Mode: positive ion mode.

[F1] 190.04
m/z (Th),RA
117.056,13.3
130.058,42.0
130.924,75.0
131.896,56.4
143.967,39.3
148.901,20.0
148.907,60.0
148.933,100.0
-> Likely inorganic or metal-containing ion. This scan alone may not settle the call. (p = 0.78). tR 9.0 min.

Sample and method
Sample origin: Mus musculus
Acquired on: ABI Sciex 5600 TripleTOF
Genotype: Ahr heterozygous (Ahr+/-)
Treatment: none (chow diet)
Material: serum
Sample: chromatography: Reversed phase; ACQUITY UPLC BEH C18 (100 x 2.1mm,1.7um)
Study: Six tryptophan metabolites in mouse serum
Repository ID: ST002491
